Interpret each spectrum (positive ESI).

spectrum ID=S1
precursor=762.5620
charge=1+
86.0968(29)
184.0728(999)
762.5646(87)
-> A weak lead: PC 33:1;O, C41H81NO9P, [M]+. Estimated probability 0.87. It comes off at 6.4 min. Energy setting: 25.
Peaks: 184.0728: C5H15NO4P+; 762.5646: C41H81NO9P+ precursor

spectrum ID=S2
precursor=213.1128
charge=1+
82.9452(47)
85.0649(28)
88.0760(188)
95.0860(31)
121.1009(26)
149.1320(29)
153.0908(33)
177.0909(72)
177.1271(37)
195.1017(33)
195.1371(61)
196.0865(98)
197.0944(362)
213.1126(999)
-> Ion C12H13N4+, likely [M+H]+ of C12H12N4; structure open. Estimated probability 0.85. It comes off at 6.4 min. Energy setting: 25.
Candidates for C12H12N4 [M+H]+, with the chance of each: carbazole-3,6,9-triamine, Nc1ccc2c(c1)c1cc(N)ccc1n2N, p=0.13; carbazole-2,7,9-triamine, Nc1ccc2c3ccc(N)cc3n(N)c2c1, p=0.10; 5,10-dihydrophenazine-2,8-diamine, Nc1ccc2c(c1)Nc1cc(N)ccc1N2, p=0.05; biphenylene-2,3,6,7-tetramine, Nc1cc2c(cc1N)-c1cc(N)c(N)cc1-2, p=0.05; something else, p=0.67
Peaks: 196.0865: C12H10N3+ (loss of NH3); 197.0944: C12H11N3+•; 213.1126: C12H13N4+ precursor

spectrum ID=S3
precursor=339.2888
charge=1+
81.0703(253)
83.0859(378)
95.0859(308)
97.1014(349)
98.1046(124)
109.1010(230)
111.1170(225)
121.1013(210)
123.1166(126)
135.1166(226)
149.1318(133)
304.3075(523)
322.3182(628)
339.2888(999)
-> The ion is C21H39O3+. Class: Glycerolipids. Estimated probability 1.00. The spectrum may be mixed. It comes off at 6.4 min. Energy setting: 25.
Peaks: 81.0703: C6H9+; 83.0859: C6H11+; 95.0859: C7H11+; 97.1014: C7H13+; 109.1010: C8H13+; 111.1170: C8H15+; 121.1013: C9H13+; 123.1166: C9H15+; 135.1166: C10H15+; 149.1318: C11H17+; 339.2888: C21H39O3+ precursor

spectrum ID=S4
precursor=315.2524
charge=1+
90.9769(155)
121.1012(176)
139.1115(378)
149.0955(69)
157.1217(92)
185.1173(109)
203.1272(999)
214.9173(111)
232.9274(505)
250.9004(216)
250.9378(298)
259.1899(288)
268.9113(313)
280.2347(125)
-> [M+H]+ of C18H34O4; a weak lead is Dibutyl sebacate, CCCCOC(=O)CCCCCCCCC(=O)OCCCC or something close to it. Estimated probability 0.69. It comes off at 6.4 min. Energy setting: 25.
Candidates for C18H34O4 [M+H]+, with the chance of each: Dibutyl sebacate, CCCCOC(=O)CCCCCCCCC(=O)OCCCC, p=0.26; bis(2-methylpropyl) decanedioate, CC(C)COC(=O)CCCCCCCCC(=O)OCC(C)C, p=0.05; 10-octoxy-10-oxodecanoic acid, CCCCCCCCOC(=O)CCCCCCCCC(=O)O, p=0.04; 1-O-butyl 10-O-(2-methylpropyl) decanedioate, CCCCOC(=O)CCCCCCCCC(=O)OCC(C)C, p=0.03; something else, p=0.62
Peaks: 121.1012: C9H13+; 139.1115: C9H15O+; 149.0955: C10H13O+; 157.1217: C9H17O2+; 185.1173: C10H17O3+; 203.1272: C10H19O4+; 259.1899: C14H27O4+ (loss of C4H8)

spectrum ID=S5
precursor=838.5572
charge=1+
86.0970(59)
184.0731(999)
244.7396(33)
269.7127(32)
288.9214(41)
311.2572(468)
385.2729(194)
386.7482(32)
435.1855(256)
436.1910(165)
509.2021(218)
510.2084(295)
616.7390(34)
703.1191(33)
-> Best ion formula, uncertain: C46H81NO10P+. Estimated probability 0.64. It comes off at 6.4 min. Energy setting: 25.
Peaks: 86.0970: C5H12N+; 184.0731: C5H15NO4P+; 311.2572: C19H35O3+; 385.2729: C25H37O3+

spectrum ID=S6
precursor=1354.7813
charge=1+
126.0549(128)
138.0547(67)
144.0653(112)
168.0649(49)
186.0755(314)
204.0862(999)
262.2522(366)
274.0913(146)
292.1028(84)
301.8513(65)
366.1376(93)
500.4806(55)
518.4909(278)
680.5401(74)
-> Ion C65H116N3O26+, likely [M+H]+ of C65H115N3O26; structure open. Estimated probability 0.84. It comes off at 6.4 min. Energy setting: 25.
Peaks: 126.0549: C6H8NO2+; 138.0547: C7H8NO2+; 144.0653: C6H10NO3+; 168.0649: C8H10NO3+; 186.0755: C8H12NO4+; 204.0862: C8H14NO5+; 262.2522: C18H32N+; 274.0913: C11H16NO7+; 292.1028: C11H18NO8+; 518.4909: C29H64N3O4+

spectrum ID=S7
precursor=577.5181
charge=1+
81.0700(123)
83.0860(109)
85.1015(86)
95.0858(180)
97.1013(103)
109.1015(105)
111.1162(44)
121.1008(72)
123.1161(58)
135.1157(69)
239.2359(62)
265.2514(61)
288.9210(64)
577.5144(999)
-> Candidate ion formulas, none certain: C37H69O4+ (50% of fragment height). If C37H69O4+: peaks explained: 123.1161 C9H15+, 121.1008 C9H13+, 111.1162 C8H15+, 109.1015 C8H13+, 97.1013 C7H13+, 95.0858 C7H11+, 85.1015 C6H13+, 83.0860 C6H11+, 81.0700 C6H9+. It comes off at 6.4 min. Energy setting: 25.

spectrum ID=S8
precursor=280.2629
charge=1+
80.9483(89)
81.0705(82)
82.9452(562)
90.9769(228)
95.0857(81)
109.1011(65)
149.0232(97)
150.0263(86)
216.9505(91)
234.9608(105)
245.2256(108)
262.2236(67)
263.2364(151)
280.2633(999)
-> The ion is C18H34NO+. A better scan would help confirm this. It comes off at 6.4 min. Energy setting: 25.

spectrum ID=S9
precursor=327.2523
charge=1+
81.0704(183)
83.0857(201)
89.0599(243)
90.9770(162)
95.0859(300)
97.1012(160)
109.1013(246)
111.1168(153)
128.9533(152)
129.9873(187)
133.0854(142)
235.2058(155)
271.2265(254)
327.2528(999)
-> A weak lead: MG 16:2, C19H34O4, [M+H]+. Estimated probability 0.63. It comes off at 6.4 min. Energy setting: 25.
Peaks: 81.0704: C6H9+; 83.0857: C6H11+; 95.0859: C7H11+; 97.1012: C7H13+; 109.1013: C8H13+; 111.1168: C8H15+; 235.2058: C16H27O+ (loss of C3H8O3); 271.2265: C16H31O3+ (loss of C3H4O); 327.2528: C19H35O4+ precursor

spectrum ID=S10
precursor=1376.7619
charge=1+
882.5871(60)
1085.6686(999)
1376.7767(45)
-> Ion C65H115N3NaO26+, likely [M+Na]+ of C65H115N3O26; structure open. This ion alone may not settle the call. Estimated probability 0.78. It comes off at 6.4 min. Energy setting: 25.
Peaks: 882.5871: C41H85N3NaO15+; 1376.7767: C65H115N3NaO26+ precursor

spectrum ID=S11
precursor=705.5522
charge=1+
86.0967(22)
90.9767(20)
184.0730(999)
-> Ion C38H78N2O7P+, likely [M+H]+ of C38H77N2O7P; structure open. Estimated probability 0.74. It comes off at 6.4 min. Energy setting: 25.
Peaks: 184.0730: C5H15NO4P+

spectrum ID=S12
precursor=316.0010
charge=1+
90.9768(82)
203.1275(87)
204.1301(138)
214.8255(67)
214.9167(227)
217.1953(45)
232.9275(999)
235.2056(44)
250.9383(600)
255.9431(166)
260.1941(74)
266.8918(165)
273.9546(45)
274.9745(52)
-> Likely inorganic or metal-containing ion. Estimated probability 0.80. It comes off at 6.4 min. Energy setting: 25.

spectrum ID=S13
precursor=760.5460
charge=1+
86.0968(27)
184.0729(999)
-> Best ion formula, uncertain: C41H79NO9P+. The spectrum may be mixed. It comes off at 6.4 min. Energy setting: 25.
Peaks: 184.0729: C5H15NO4P+

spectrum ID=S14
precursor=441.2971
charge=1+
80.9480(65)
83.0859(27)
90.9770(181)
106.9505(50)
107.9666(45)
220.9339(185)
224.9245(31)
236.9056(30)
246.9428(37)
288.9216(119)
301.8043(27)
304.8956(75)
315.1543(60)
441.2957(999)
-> The ion is C26H42NaO4+. This ion alone may not settle the call. It comes off at 6.5 min. Energy setting: 25.

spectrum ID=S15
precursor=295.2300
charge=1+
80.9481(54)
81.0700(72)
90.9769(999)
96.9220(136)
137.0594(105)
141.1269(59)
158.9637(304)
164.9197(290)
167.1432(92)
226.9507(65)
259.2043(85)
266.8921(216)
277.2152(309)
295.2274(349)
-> Low-mass fragments fit 81.0700 C6H9+. It comes off at 6.5 min. Energy setting: 25.

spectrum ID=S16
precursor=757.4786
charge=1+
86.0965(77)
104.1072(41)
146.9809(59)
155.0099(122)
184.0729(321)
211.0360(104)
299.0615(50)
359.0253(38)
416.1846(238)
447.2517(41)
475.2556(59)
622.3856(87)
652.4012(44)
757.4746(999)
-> Low-mass fragments fit 104.1072 C5H14NO+, 86.0965 C5H12N+. It comes off at 6.5 min. Energy setting: 25.

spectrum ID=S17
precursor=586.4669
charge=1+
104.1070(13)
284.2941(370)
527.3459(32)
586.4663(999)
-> Candidate ion formulas, none certain: C33H64NO7+ (76% of fragment height). The first would be C33H63NO7 as [M+H]+. It comes off at 6.5 min. Energy setting: 25.

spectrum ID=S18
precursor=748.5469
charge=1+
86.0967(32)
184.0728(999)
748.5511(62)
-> A weak lead: PC 32:1;O, C40H78NO9P, [M+H]+. Estimated probability 0.80. It comes off at 6.5 min. Energy setting: 25.
Peaks: 184.0728: C5H15NO4P+; 748.5511: C40H79NO9P+ precursor

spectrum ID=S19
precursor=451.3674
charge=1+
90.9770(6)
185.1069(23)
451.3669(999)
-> Best ion formula, uncertain: C30H47N2O+. Class: Benzene and substituted derivatives. Estimated probability 0.76. It comes off at 6.5 min. Energy setting: 25.
Peaks: 185.1069: C12H13N2+; 451.3669: C30H47N2O+ precursor

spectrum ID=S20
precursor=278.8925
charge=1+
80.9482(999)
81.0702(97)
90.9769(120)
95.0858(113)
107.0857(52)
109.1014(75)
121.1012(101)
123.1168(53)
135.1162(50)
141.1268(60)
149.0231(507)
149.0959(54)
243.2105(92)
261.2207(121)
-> Unknown. The spectrum may be mixed. It comes off at 6.5 min. Energy setting: 25.

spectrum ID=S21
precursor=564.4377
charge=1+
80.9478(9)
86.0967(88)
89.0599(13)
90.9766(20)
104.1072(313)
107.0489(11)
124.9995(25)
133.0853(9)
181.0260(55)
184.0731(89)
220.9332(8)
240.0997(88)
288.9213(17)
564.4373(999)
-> A weak lead: LPC O-22:1, C30H62NO6P, [M+H]+. Estimated probability 0.56. It comes off at 6.5 min. Energy setting: 25.
Peaks: 86.0967: C5H12N+; 104.1072: C5H14NO+; 124.9995: C2H6O4P+; 181.0260: C5H10O5P+; 184.0731: C5H15NO4P+; 240.0997: C8H19NO5P+; 564.4373: C30H63NO6P+ precursor

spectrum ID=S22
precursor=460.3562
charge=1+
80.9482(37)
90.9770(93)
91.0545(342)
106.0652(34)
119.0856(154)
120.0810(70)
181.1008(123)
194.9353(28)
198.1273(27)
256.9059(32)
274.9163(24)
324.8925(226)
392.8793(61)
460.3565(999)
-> Low-mass fragments fit 120.0810 C8H10N+, 119.0856 C9H11+, 106.0652 C7H8N+, 91.0545 C7H7+. It comes off at 6.6 min. Energy setting: 25.

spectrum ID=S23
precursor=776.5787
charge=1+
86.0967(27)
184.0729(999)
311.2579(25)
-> Probably PC 34:1;O, C42H82NO9P, as [M+H]+. Estimated probability 0.74. It comes off at 6.6 min. Energy setting: 25.
Peaks: 184.0729: C5H15NO4P+

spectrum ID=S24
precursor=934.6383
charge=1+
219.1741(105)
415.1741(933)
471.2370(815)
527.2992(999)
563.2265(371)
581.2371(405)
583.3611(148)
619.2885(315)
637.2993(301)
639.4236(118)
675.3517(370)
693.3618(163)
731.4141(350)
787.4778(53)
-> Tentatively CC(C)(C)c1cc(CCC(=O)OCC(CO)(COC(=O)CCc2cc(C(C)(C)C)c(O)c(C(C)(C)C)c2)COC(=O)CCc2cc(C(C)(C)C)c(O)c(C(C)(C)C)c2)cc(C(C)(C)C)c1O (C56H84O10, [M+NH4]+). Estimated probability 0.70. It comes off at 6.6 min. Energy setting: 25.
Candidates for C56H84O10 [M+NH4]+, with the chance of each: CC(C)(C)c1cc(CCC(=O)OCC(CO)(COC(=O)CCc2cc(C(C)(C)C)c(O)c(C(C)(C)C)c2)COC(=O)CCc2cc(C(C)(C)C)c(O)c(C(C)(C)C)c2)cc(C(C)(C)C)c1O, p=0.70; something else, p=0.30
Peaks: 219.1741: C15H23O+; 415.1741: C23H27O7+; 471.2370: C27H35O7+; 527.2992: C31H43O7+; 581.2371: C32H37O10+; 637.2993: C36H45O10+; 693.3618: C40H53O10+

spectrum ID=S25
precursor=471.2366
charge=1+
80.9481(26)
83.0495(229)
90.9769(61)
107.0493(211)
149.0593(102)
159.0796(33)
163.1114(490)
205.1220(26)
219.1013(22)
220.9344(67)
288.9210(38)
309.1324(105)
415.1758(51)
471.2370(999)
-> Ion C27H35O7+, likely [M+H]+ of C27H34O7; structure open. Estimated probability 0.73. It comes off at 6.6 min. Energy setting: 25.
Candidates for C27H34O7 [M+H]+, with the chance of each: CC(C)(C)c1cc(CCC(=O)OCC2(COC(=O)CCc3ccc(O)cc3)COC2)ccc1O (in silico), p=0.17; something else, p=0.83
Peaks: 83.0495: C5H7O+; 107.0493: C7H7O+; 149.0593: C9H9O2+; 159.0796: C11H11O+; 163.1114: C11H15O+; 205.1220: C13H17O2+; 219.1013: C13H15O3+; 309.1324: C16H21O6+; 415.1758: C23H27O7+ (loss of C4H8); 471.2370: C27H35O7+ precursor

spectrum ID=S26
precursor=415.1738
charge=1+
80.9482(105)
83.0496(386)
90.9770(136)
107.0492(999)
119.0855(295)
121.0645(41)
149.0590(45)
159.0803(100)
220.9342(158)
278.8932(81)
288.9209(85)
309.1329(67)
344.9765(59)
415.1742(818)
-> Candidate ion formulas, none certain: C23H27O7+ (63% of fragment height). If C23H27O7+: peaks explained: 309.1329 C16H21O6+, 159.0803 C11H11O+, 149.0590 C9H9O2+, 121.0645 C8H9O+, 119.0855 C9H11+, 107.0492 C7H7O+, 83.0496 C5H7O+. It comes off at 6.6 min. Energy setting: 25.

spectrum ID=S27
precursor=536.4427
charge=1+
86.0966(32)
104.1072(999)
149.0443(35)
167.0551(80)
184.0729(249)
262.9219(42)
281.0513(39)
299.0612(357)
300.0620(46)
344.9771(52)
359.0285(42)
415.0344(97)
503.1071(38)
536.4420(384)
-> Ion C29H63NO5P+, likely [M+H]+ of C29H62NO5P; structure open. Estimated probability 0.83. It comes off at 6.6 min. Energy setting: 25.
Candidates for C29H62NO5P [M+H]+, with the chance of each: CCCCCCCCCCCCCCCCCCCCCCC(O)COP(=O)([O-])OCC[N+](C)(C)C (in silico), p=0.06; CCCCCCCCCCCCCCCCCCCCC(COP(=O)([O-])OCC[N+](C)(C)C)OCC (in silico), p=0.04; something else, p=0.90
Peaks: 104.1072: C5H14NO+; 184.0729: C5H15NO4P+; 536.4420: C29H63NO5P+ precursor

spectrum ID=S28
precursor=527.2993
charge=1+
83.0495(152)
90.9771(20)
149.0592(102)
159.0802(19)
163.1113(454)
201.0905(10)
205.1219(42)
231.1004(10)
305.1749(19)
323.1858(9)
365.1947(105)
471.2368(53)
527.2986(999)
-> Ion C31H43O7+, likely [M+H]+ of C31H42O7; structure open. Estimated probability 0.84. It comes off at 6.6 min. Energy setting: 25.
Candidates, with the chance of each: CC(C)(C)c1cc(CCC(=O)OCC2(COC(=O)CCc3ccc(O)c(C(C)(C)C)c3)COC2)ccc1O as [M+H]+ (in silico), p=0.17; CC(C)(C)c1cc(CCC(=O)OCC(CO)(CO)COC(=O)CCc2ccc(O)c(C(C)(C)C)c2)ccc1O as [M+H-H2O]+, p=0.10; something else, p=0.73
Peaks: 83.0495: C5H7O+; 149.0592: C9H9O2+; 159.0802: C11H11O+; 163.1113: C11H15O+; 205.1219: C13H17O2+; 305.1749: C18H25O4+; 471.2368: C27H35O7+ (loss of C4H8); 527.2986: C31H43O7+ precursor

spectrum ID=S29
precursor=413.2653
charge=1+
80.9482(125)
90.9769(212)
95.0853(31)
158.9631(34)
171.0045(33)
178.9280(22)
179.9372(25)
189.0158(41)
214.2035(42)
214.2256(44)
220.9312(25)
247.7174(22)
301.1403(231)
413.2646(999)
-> [M+Na]+ of C24H38O4; a weak lead is Diisooctyl phthalate, CC(C)CCCCCOC(=O)c1ccccc1C(=O)OCCCCCC(C)C or something close to it. It comes off at 6.6 min. Energy setting: 25.

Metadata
Source: Homo sapiens
Mass spectrometer: ABI Sciex 6600 TripleTOF
Run details: material: Cultured cells; genotype: wild type; strain: PLC/PRF/5 (PLC) hepatocellular carcinoma cell line; chromatography: HILIC; ACQUITY UPLC BEH Amide (100 x 2.1mm,1.7um)
Project: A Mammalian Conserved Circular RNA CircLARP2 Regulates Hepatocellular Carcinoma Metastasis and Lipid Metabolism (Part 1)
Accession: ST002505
